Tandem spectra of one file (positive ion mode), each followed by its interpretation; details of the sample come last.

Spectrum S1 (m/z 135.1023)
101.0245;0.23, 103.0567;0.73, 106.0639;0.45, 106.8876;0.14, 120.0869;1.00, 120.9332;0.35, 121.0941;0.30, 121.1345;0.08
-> Tentative composition C6H15O3+. Some main peaks are unassigned, so the spectrum may be mixed. RT = 0.3 min

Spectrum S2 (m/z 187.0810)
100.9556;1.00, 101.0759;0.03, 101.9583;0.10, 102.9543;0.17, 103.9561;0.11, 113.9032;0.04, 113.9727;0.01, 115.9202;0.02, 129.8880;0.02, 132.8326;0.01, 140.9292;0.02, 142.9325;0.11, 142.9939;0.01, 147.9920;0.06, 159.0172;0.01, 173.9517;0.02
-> Likely inorganic or metal-containing ion. Estimated probability 0.80. RT = 0.7 min

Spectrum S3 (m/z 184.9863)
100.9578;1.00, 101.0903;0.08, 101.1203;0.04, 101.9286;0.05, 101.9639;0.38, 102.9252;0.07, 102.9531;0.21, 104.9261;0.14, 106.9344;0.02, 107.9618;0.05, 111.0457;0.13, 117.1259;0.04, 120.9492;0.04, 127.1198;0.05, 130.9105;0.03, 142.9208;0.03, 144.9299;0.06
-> Likely inorganic or metal-containing ion. Estimated probability 0.80. RT = 1.3 min

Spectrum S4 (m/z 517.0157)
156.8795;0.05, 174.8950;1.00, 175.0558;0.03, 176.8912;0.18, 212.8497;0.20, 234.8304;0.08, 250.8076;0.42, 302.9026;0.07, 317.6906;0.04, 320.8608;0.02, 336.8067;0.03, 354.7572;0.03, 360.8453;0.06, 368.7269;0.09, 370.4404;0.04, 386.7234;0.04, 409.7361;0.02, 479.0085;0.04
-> Likely inorganic or metal-containing ion. This scan alone may not settle the call. Estimated probability 0.51. RT = 2.1 min

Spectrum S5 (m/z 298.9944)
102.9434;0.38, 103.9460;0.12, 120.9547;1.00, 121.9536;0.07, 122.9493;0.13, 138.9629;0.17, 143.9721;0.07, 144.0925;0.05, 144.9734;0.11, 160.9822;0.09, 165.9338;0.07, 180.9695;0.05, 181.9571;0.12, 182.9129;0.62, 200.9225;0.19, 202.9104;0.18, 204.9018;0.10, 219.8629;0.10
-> Likely inorganic or metal-containing ion. Estimated probability 0.65. RT = 2.2 min

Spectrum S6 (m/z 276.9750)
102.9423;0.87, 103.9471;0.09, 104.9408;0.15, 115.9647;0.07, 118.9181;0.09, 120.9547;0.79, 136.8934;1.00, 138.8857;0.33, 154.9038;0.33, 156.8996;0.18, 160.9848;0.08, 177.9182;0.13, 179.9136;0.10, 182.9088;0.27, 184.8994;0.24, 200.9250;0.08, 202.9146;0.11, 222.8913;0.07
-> Likely inorganic or metal-containing ion. Estimated probability 0.65. RT = 2.3 min

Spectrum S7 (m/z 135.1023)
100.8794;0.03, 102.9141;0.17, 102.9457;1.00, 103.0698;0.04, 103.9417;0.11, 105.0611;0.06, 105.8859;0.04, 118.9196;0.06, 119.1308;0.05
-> Tentative composition C6H15O3+. Some main peaks are unassigned, so the spectrum may be mixed. RT = 2.7 min

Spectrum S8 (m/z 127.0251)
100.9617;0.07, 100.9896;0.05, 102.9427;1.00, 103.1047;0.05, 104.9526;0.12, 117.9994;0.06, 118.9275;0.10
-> Likely inorganic or metal-containing ion. Estimated probability 0.65. RT = 2.7 min

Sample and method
Mass spectrometer: 6530 QTOF/MS
Sample metadata: run type: blank
Study: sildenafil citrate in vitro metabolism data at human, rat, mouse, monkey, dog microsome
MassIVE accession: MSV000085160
